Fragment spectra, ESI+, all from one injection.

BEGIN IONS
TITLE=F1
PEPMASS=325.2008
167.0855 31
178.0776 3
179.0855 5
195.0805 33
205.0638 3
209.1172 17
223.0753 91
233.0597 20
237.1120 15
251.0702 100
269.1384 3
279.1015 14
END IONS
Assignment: Ion formula probably C18H29O5+. This scan alone may not settle the call. Some main peaks are unassigned, so the spectrum may be mixed. Retention 612 s.

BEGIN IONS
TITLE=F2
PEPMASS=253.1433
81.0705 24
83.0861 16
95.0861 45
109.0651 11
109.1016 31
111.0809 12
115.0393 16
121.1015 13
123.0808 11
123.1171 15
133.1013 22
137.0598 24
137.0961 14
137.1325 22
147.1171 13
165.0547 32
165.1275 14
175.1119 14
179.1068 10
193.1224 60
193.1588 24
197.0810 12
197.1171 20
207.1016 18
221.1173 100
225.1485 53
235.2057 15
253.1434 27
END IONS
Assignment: C14H21O4+; most likely C14H20O4 as [M+H]+. No structure assigned. Retention 616 s.
Peak formulas, by exact mass: 253.1434: precursor | 225.1485: C13H21O3+ (CO lost) | 221.1173: C13H17O3+ (CH4O lost) | 207.1016: C12H15O3+ (C2H6O lost) | 197.1171: C11H17O3+ (C3H4O lost) | 197.0810: C10H13O4+ (C4H8 lost) | 193.1224: C12H17O2+ (C2H4O2 lost) | 179.1068: C11H15O2+ (C3H6O2 lost) | 175.1119: C12H15O+ (C2H6O3 lost) | 165.1275: C11H17O+ (C3H4O3 lost) | 165.0547: C9H9O3+ (C5H12O lost) | 147.1171: C11H15+ | 137.1325: C10H17+ | 137.0961: C9H13O+ | 137.0598: C8H9O2+ | 123.1171: C9H15+ | 123.0808: C8H11O+ | 121.1015: C9H13+ | 115.0393: C5H7O3+ | 111.0809: C7H11O+ | 109.1016: C8H13+ | 109.0651: C7H9O+ | 95.0861: C7H11+ | 83.0861: C6H11+ | 81.0705: C6H9+

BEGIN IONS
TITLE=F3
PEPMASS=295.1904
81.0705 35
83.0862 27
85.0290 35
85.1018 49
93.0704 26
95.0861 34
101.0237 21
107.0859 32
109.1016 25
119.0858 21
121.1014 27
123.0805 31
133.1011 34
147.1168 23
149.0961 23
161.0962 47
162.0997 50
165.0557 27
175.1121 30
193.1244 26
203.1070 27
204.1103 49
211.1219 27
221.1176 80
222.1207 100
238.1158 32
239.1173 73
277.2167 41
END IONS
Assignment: Ion formula probably C17H27O4+. Retention 624 s.
Peak formulas, by exact mass: 221.1176: C13H17O3+ (C4H10O lost) | 175.1121: C12H15O+ | 165.0557: C9H9O3+ | 161.0962: C11H13O+ | 149.0961: C10H13O+ | 147.1168: C11H15+ | 123.0805: C8H11O+ | 121.1014: C9H13+ | 119.0858: C9H11+ | 109.1016: C8H13+ | 107.0859: C8H11+ | 101.0237: C4H5O3+ | 95.0861: C7H11+ | 93.0704: C7H9+ | 85.1018: C6H13+ | 85.0290: C4H5O2+ | 83.0862: C6H11+ | 81.0705: C6H9+

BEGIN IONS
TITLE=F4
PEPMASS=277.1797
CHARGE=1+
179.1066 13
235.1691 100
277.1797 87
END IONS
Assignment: C17H25O3+; most likely C17H24O3 as [M+H]+. No structure assigned. Retention 629 s.
Peak formulas, by exact mass: 277.1797: precursor | 235.1691: C15H23O2+ (C2H2O lost) | 179.1066: C11H15O2+ (C6H10O lost)
Structure candidates for C17H24O3 [M+H]+, most likely first: (3,6-ditert-butyl-2-formylphenyl) acetate, CC(=O)Oc1c(C(C)(C)C)ccc(C(C)(C)C)c1C=O, p=0.09 | (2,6-ditert-butyl-4-formylphenyl) acetate, CC(=O)Oc1c(C(C)(C)C)cc(C=O)cc1C(C)(C)C, p=0.04 | CC(=O)OC=C1C=C(C(C)(C)C)C(=O)C(C(C)(C)C)=C1, p=0.03 | something else, p=0.84

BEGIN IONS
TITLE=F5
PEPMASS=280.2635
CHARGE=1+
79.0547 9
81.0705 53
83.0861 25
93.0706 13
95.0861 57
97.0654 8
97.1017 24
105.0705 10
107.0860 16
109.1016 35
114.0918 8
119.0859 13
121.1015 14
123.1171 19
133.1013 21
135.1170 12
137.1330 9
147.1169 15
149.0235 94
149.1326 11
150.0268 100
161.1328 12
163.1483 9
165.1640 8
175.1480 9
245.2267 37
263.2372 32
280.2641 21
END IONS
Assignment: The ion is C18H34NO+. Class: Fatty Acyls. Retention 636 s.
Peak formulas, by exact mass: 280.2641: precursor | 263.2372: C18H31O+ (NH3 lost) | 245.2267: C18H29+ (H2O + NH3 lost) | 165.1640: C12H21+ | 163.1483: C12H19+ | 149.1326: C11H17+ | 147.1169: C11H15+ | 137.1330: C10H17+ | 135.1170: C10H15+ | 123.1171: C9H15+ | 121.1015: C9H13+ | 119.0859: C9H11+ | 114.0918: C6H12NO+ | 109.1016: C8H13+ | 107.0860: C8H11+ | 105.0705: C8H9+ | 97.1017: C7H13+ | 97.0654: C6H9O+ | 95.0861: C7H11+ | 93.0706: C7H9+ | 83.0861: C6H11+ | 81.0705: C6H9+ | 79.0547: C6H7+

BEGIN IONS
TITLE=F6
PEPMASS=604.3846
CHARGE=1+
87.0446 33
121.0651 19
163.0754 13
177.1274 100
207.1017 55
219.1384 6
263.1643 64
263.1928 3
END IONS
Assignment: Likely Cc1cc(CCC(=O)OCCOCCOCCOC(=O)CCc2cc(C)c(O)c(C(C)(C)C)c2)cc(C(C)(C)C)c1O (C34H50O8, [M+NH4]+). Class: Benzene and substituted derivatives. Retention 652 s.
Peak formulas, by exact mass: 263.1643: C16H23O3+ (*CCOC(=O)CCc1cc(C)c(O)c(C(C)(C)C)c1) | 219.1384: C14H19O2+ (*C(=O)CCc1cc(C)c(O)c(C(C)(C)C)c1) | 207.1017: C12H15O3+ | 177.1274: C12H17O+ (*Cc1cc(C)c(O)c(C(C)(C)C)c1) | 163.0754: C10H11O2+ | 121.0651: C8H9O+ | 87.0446: C4H7O2+
Structure candidates for C34H50O8 [M+NH4]+, most likely first: Cc1cc(CCC(=O)OCCOCCOCCOC(=O)CCc2cc(C)c(O)c(C(C)(C)C)c2)cc(C(C)(C)C)c1O, p=0.84 | something else, p=0.16

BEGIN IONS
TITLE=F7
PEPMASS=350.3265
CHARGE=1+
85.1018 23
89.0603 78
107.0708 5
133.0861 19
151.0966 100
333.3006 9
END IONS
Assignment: [M+NH4]+ of C19H40O4; a weak lead is 2-[2-(2-tridecoxyethoxy)ethoxy]ethanol, CCCCCCCCCCCCCOCCOCCOCCO or something close to it. Class: Organooxygen compounds. Retention 656 s.
Peak formulas, by exact mass: 333.3006: C19H41O4+ (NH3 lost) | 151.0966: C6H15O4+ | 107.0708: C4H11O3+ | 85.1018: C6H13+
Structure candidates for C19H40O4 [M+NH4]+, most likely first: 2-[2-(2-tridecoxyethoxy)ethoxy]ethanol, CCCCCCCCCCCCCOCCOCCOCCO, p=0.57 | something else, p=0.43

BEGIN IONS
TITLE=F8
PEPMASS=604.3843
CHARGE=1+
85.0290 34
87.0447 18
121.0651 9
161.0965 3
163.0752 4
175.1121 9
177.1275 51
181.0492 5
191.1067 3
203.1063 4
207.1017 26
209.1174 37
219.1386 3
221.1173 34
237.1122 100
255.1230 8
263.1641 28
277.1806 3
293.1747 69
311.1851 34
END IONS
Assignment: Tentatively Cc1cc(CCC(=O)OCCOCCOCCOC(=O)CCc2cc(C)c(O)c(C(C)(C)C)c2)cc(C(C)(C)C)c1O (C34H50O8, [M+NH4]+). Class: Benzene and substituted derivatives. Retention 663 s.
Peak formulas, by exact mass: 293.1747: C17H25O4+ | 263.1641: C16H23O3+ | 255.1230: C13H19O5+ | 237.1122: C13H17O4+ | 221.1173: C13H17O3+ | 209.1174: C12H17O3+ | 207.1017: C12H15O3+ | 203.1063: C13H15O2+ | 181.0492: C9H9O4+ | 177.1275: C12H17O+ | 175.1121: C12H15O+ | 121.0651: C8H9O+ | 87.0447: C4H7O2+ | 85.0290: C4H5O2+
Structure candidates for C34H50O8 [M+NH4]+, most likely first: Cc1cc(CCC(=O)OCCOCCOCCOC(=O)CCc2cc(C)c(O)c(C(C)(C)C)c2)cc(C(C)(C)C)c1O, p=0.64 | Cc1cc(CCC(=O)OCCCOCOCCOC(=O)CCc2cc(C)c(O)c(C(C)(C)C)c2)cc(C(C)(C)C)c1O, p=0.03 | something else, p=0.33

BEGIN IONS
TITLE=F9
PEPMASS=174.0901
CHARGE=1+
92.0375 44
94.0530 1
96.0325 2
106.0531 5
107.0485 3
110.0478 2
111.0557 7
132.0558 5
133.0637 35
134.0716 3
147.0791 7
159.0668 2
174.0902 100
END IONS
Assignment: Mass differences fit HCN to 147.0791. By mass alone: 134.0716 C7H8N3+, 132.0558 C7H6N3+. Retention 664 s.

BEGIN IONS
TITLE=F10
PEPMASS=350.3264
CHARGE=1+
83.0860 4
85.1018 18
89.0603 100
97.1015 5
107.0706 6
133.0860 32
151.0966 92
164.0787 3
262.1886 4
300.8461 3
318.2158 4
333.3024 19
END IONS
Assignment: [M+NH4]+ of C19H40O4; a weak lead is 2-[2-(2-tridecoxyethoxy)ethoxy]ethanol, CCCCCCCCCCCCCOCCOCCOCCO or something close to it. Class: Organooxygen compounds. Retention 668 s.
Peak formulas, by exact mass: 151.0966: C6H15O4+ | 107.0706: C4H11O3+ | 97.1015: C7H13+ | 85.1018: C6H13+
Structure candidates for C19H40O4 [M+NH4]+, most likely first: 2-[2-(2-tridecoxyethoxy)ethoxy]ethanol, CCCCCCCCCCCCCOCCOCCOCCO, p=0.56 | something else, p=0.44

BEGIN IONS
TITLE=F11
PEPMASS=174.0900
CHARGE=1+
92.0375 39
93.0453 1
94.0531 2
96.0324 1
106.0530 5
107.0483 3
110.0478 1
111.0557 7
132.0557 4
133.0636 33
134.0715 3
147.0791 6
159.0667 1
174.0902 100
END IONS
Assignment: Mass differences fit HCN to 147.0791. By mass alone: 134.0715 C7H8N3+, 132.0557 C7H6N3+. Retention 670 s.

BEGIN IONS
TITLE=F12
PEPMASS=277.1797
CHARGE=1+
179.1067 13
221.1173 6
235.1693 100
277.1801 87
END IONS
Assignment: C17H25O3+; most likely C17H24O3 as [M+H]+. No structure assigned. Retention 671 s.
Peak formulas, by exact mass: 277.1801: precursor | 235.1693: C15H23O2+ (C2H2O lost) | 221.1173: C13H17O3+ (C4H8 lost) | 179.1067: C11H15O2+ (C6H10O lost)
Structure candidates for C17H24O3 [M+H]+, most likely first: (3,6-ditert-butyl-2-formylphenyl) acetate, CC(=O)Oc1c(C(C)(C)C)ccc(C(C)(C)C)c1C=O, p=0.09 | (2,6-ditert-butyl-4-formylphenyl) acetate, CC(=O)Oc1c(C(C)(C)C)cc(C=O)cc1C(C)(C)C, p=0.04 | CC(=O)OC=C1C=C(C(C)(C)C)C(=O)C(C(C)(C)C)=C1, p=0.03 | something else, p=0.84

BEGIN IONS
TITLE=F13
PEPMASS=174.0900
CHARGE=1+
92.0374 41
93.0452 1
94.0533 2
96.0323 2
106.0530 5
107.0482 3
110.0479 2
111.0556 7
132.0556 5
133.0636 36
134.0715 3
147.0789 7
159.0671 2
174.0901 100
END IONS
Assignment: Mass differences fit HCN to 147.0789. By mass alone: 134.0715 C7H8N3+, 132.0556 C7H6N3+. Retention 676 s.

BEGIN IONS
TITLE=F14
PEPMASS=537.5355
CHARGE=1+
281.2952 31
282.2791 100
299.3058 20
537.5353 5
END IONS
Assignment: Likely N-[2-(hexadecanoylamino)ethyl]hexadecanamide, CCCCCCCCCCCCCCCC(=O)NCCNC(=O)CCCCCCCCCCCCCCC or a close isomer (C34H68N2O2, [M+H]+). Class: Fatty Acyls. Retention 676 s.
Peak formulas, by exact mass: 537.5353: precursor | 299.3058: C18H39N2O+ | 282.2791: C18H36NO+ | 281.2952: C18H37N2+
Structure candidates for C34H68N2O2 [M+H]+, most likely first: N-[2-(hexadecanoylamino)ethyl]hexadecanamide, CCCCCCCCCCCCCCCC(=O)NCCNC(=O)CCCCCCCCCCCCCCC, p=0.73 | 2-hexyl-N-[2-(2-hexyldecanoylamino)ethyl]decanamide, CCCCCCCCC(CCCCCC)C(=O)NCCNC(=O)C(CCCCCC)CCCCCCCC, p=0.04 | something else, p=0.23

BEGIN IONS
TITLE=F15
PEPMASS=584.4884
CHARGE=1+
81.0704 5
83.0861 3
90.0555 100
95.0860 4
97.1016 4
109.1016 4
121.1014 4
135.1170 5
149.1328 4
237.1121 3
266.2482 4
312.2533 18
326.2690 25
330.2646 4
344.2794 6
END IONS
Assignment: Ion formula probably C34H66NO6+. Class: Carboxylic acids and derivatives. Retention 680 s.
Peak formulas, by exact mass: 330.2646: C18H36NO4+ | 326.2690: C19H36NO3+ | 312.2533: C18H34NO3+ | 135.1170: C10H15+ | 121.1014: C9H13+ | 90.0555: C3H8NO2+ | 81.0704: C6H9+

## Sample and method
Source given for the study: environmental samples
Instrument: Q Exactive
Preparation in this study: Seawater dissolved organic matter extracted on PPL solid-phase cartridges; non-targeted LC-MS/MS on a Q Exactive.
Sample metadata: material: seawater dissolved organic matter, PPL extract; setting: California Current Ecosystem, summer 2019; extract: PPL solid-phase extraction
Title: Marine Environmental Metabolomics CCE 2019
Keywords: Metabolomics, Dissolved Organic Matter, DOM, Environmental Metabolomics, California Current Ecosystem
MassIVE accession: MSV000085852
